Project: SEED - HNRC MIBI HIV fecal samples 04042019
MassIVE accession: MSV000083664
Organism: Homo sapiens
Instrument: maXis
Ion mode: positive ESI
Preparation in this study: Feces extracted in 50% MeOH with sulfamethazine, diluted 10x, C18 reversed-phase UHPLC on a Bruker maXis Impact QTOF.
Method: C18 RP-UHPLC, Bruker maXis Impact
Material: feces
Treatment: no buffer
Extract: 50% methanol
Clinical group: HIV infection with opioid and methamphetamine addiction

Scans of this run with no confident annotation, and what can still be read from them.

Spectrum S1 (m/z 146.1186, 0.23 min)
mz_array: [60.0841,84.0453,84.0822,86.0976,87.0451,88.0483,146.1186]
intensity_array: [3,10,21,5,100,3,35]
label: [null,"C4H6NO+ loss of C3H10O","C5H10N+ loss of C2H6O2","C5H12N+ loss of C2H4O2","C4H7O2+ loss of C3H9N",null,"C7H16NO2+ precursor"]
Result: [M]+ of C7H16NO2; best candidate, uncertain: Acetylcholine, CC(=O)OCC[N+](C)(C)C. Confidence 0.56.
Structure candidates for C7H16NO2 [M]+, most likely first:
Acetylcholine, CC(=O)OCC[N+](C)(C)C 56%
Deoxycarnitine, C[N+](C)(C)CCCC(=O)O 9%
not listed 35%

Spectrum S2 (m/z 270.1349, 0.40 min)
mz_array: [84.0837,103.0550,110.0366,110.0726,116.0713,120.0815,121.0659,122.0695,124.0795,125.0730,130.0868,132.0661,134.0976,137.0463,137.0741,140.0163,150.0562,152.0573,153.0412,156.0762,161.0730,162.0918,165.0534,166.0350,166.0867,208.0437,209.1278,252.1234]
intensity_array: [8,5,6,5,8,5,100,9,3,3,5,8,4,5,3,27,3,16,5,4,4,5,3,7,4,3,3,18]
label: [null,"C8H7+",null,null,"C5H10NO2+","C8H10N+","C8H9O+",null,null,null,"C6H12NO2+","C5H10NO3+",null,"C4H9O5+",null,null,null,"C4H10NO5+",null,null,null,"C10H12NO+",null,null,null,null,null,"C13H18NO4+ loss of H2O"]
Result: Best ion formula, uncertain: C13H20NO5+. A better scan would help confirm this. Confidence 0.89.

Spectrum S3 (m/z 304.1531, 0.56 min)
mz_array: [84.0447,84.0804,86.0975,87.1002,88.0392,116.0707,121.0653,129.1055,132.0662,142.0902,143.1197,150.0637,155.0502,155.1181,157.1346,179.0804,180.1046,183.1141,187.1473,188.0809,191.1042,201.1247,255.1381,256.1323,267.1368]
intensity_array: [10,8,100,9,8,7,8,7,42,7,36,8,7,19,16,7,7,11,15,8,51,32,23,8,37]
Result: Small ions: 143.1197 C7H15N2O+, 132.0662 C5H10NO3+, 116.0707 C5H10NO2+, 88.0392 C3H6NO2+, 86.0975 C5H12N+, 84.0804 C5H10N+, 84.0447 C4H6NO+. Possible markers: 86.0975 (leucine or isoleucine immonium).

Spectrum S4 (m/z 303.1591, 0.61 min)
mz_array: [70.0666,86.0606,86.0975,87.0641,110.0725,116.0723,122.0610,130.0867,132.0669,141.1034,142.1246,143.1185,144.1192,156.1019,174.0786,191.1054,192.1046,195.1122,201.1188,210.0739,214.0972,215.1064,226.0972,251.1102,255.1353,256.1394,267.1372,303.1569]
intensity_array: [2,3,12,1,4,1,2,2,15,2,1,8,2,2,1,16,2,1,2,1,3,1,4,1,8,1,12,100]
label: ["C4H8N+","C4H8NO+","C5H12N+",null,"C5H8N3+","C5H10NO2+","C7H8NO+","C6H12NO2+",null,"C7H13N2O+","C8H16NO+","C7H15N2O+",null,null,"C8H8N5+","C8H11N6+",null,null,null,null,"C10H10N6+•","C10H11N6+ loss of C4H8O2","C11H10N6+•",null,"C13H15N6+ loss of CH4O2",null,"C14H15N6+ loss of 2 H2O","C14H19N6O2+ precursor"]
Result: Best ion formula, uncertain: C14H19N6O2+. A better scan would help confirm this. Confidence 0.73.
Structure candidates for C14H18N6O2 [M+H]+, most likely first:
Nc1nc(NC2CC2)c2ncn(C=C3CC3(CO)CO)c2n1 20%
C=CCNc1nc(N)nc2c1ncn2C=C1CC1(CO)CO 3%
not listed 77%

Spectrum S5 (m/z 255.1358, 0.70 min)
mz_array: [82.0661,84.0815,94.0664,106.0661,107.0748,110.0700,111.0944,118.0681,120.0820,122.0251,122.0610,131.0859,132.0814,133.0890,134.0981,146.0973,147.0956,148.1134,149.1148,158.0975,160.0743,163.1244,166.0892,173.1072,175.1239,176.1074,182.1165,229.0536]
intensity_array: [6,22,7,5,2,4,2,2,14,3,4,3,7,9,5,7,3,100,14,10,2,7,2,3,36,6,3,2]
label: ["C5H8N+","C5H10N+","C6H8N+","C7H8N+",null,null,null,null,"C8H10N+",null,null,null,"C9H10N+",null,"C9H12N+","C10H12N+",null,"C10H14N+",null,"C11H12N+ loss of CH7NO4",null,"C10H15N2+ loss of C2H4O4",null,null,"C11H15N2+ loss of CH4O4","C11H14NO+ loss of CH5NO3",null,null]
Result: Ion C12H19N2O4+, likely [M+H]+ of C12H18N2O4; structure open. Confidence 0.90.
Structure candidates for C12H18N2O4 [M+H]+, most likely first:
pyrraline, NC(CCCCn1c(C=O)ccc1CO)C(=O)O 30%
not listed 70%

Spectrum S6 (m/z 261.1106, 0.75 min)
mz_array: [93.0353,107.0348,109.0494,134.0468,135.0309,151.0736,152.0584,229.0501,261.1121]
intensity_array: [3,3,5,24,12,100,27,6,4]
label: [null,null,null,"C5H4N5+","C5H3N4O+",null,"C5H6N5O+",null,"C11H13N6O2+ precursor"]
Result: Ion C11H13N6O2+, likely [M+H]+ of C11H12N6O2; structure open. Confidence 0.78.
Structure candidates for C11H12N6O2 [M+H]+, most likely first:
Nc1nc(N)c2ncn(C3C=CC(C(=O)O)C3)c2n1 (in silico) 19%
not listed 81%

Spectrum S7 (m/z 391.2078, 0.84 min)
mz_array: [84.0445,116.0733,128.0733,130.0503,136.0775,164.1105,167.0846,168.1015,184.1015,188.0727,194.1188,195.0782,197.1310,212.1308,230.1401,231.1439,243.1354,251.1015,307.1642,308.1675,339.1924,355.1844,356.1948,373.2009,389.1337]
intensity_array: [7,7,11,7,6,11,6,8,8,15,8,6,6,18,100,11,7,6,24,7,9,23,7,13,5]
label: ["C4H6NO+",null,null,"C5H8NO3+","C8H10NO+",null,null,null,null,"C11H10NO2+","C11H16NO2+","C9H11N2O3+","C10H17N2O2+","C11H18NO3+","C11H20NO4+",null,"C11H19N2O4+",null,null,null,null,null,null,"C17H29N2O7+ loss of H2O",null]
Result: Ion C17H31N2O8+, likely [M+H]+ of C17H30N2O8; structure open. Class: Carboxylic acids and derivatives. Confidence 0.82.
Structure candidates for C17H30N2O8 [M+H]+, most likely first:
CC(C)CC(NCC(=O)C(O)C(O)C(O)CO)C(=O)N1CCCC1C(=O)O (in silico) 15%
not listed 85%

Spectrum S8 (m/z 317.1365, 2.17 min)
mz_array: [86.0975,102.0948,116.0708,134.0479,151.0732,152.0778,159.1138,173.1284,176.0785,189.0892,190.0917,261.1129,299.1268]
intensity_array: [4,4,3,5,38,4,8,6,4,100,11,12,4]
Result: No confident match or formula.

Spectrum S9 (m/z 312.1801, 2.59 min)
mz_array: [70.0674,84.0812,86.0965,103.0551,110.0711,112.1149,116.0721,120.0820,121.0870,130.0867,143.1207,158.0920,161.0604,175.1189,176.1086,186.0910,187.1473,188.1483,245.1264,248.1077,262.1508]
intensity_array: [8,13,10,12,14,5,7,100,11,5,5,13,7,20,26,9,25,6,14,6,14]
label: [null,"C5H10N+","C5H12N+","C8H7+",null,null,"C5H10NO2+","C8H10N+",null,"C6H12NO2+",null,null,"C10H9O2+",null,"C11H14NO+",null,null,null,null,null,null]
Result: Best ion formula, uncertain: C16H26NO5+. A better scan would help confirm this. Confidence 0.88.

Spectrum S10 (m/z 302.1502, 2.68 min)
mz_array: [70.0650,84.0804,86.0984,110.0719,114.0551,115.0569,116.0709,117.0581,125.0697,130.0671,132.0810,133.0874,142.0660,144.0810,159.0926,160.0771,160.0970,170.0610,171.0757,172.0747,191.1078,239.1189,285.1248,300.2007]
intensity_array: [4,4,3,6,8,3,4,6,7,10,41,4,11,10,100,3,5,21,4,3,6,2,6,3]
label: ["C4H8N+",null,null,"C5H8N3+","C5H8NO2+",null,null,null,null,"C9H8N+","C9H10N+",null,"C10H8N+","C10H10N+","C10H11N2+",null,null,"C11H8NO+",null,null,"C12H15O2+",null,"C16H17N2O3+ loss of NH3",null]
Result: [M+H]+ of C16H19N3O3; probably trp-pro, NC(Cc1c[nH]c2ccccc12)C(=O)N1CCCC1C(=O)O or a near isomer. Class: Carboxylic acids and derivatives. Confidence 0.84.
Structure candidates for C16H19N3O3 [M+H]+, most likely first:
trp-pro, NC(Cc1c[nH]c2ccccc12)C(=O)N1CCCC1C(=O)O 84%
not listed 16%

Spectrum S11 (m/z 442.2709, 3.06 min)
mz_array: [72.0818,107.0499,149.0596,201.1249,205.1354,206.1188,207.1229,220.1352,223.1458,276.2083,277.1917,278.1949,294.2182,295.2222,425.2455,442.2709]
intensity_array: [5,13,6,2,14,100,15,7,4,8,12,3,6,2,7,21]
label: ["C4H10N+","C7H7O+",null,null,"C12H17N2O+","C12H16NO2+",null,"C13H18NO2+",null,"C16H26N3O+","C16H25N2O2+",null,"C16H28N3O2+",null,"C25H33N2O4+ loss of NH3","C25H36N3O4+ precursor"]
Result: Ion C25H36N3O4+, likely [M+H]+ of C25H35N3O4; structure open. Confidence 0.87.
Structure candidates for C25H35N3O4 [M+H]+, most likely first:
NCCCCN(CCCNC(=O)CCc1ccc(O)cc1)C(=O)CCc1ccc(O)cc1 (in silico) 11%
O=C(CCc1ccc(O)cc1)NCCCCNCCCNC(=O)CCc1ccc(O)cc1 (in silico) 5%
not listed 84%

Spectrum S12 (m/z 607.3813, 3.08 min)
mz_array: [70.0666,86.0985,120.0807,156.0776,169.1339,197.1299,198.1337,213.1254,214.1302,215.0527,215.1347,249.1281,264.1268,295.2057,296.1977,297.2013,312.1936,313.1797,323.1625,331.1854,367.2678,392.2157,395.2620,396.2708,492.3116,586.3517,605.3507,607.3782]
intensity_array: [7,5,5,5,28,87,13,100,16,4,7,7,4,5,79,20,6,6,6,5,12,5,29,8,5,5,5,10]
label: ["C4H8N+",null,"C8H10N+","C6H10N3O2+","C9H17N2O+","C10H17N2O2+",null,"C10H17N2O3+",null,null,null,"C18H17O+","C15H14N5+",null,null,null,"C15H26N3O4+",null,null,null,null,"C15H30N5O7+",null,null,"C26H42N3O6+",null,null,null]
Result: Tentatively CC(C)C(NC(=O)C1CCCN1)C(=O)NC(C(=O)NC(C(=O)N1CCCC1C(=O)N1CCCC1C(=O)O)C(C)C)C(C)C or a related isomer (C30H50N6O7, [M+H]+). Class: Polypeptides. Confidence 0.62.
Structure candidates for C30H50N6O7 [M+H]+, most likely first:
CC(C)C(NC(=O)C1CCCN1)C(=O)NC(C(=O)NC(C(=O)N1CCCC1C(=O)N1CCCC1C(=O)O)C(C)C)C(C)C 62%
CC(C)C(N)C(=O)N1CCCC1C(=O)NC(C(=O)NC(C(=O)N1CCCC1C(=O)N1CCCC1C(=O)O)C(C)C)C(C)C (in silico) 4%
not listed 34%

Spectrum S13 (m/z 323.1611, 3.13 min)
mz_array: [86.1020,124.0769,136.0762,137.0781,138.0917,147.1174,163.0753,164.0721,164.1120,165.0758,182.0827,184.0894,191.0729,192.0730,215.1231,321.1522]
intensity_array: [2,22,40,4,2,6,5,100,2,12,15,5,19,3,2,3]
label: [null,"C7H10NO+","C8H10NO+",null,null,"C11H15+",null,"C9H10NO2+",null,null,"C9H12NO3+",null,null,null,null,null]
Result: Best ion formula, uncertain: C16H23N2O5+. Confidence 0.51.

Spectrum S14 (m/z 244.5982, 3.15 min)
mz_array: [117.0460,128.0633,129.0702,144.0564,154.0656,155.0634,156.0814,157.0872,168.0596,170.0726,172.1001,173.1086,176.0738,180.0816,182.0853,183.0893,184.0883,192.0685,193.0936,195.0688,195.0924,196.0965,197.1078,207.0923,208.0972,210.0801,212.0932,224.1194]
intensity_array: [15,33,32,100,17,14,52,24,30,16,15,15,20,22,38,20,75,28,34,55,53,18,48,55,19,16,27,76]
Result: Unassigned.

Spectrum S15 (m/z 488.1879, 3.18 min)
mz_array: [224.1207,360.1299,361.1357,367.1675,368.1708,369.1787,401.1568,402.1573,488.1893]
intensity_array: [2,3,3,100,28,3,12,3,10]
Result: Ranked ion formulas (unconfirmed): C20H30N3O11+, score 0.09.
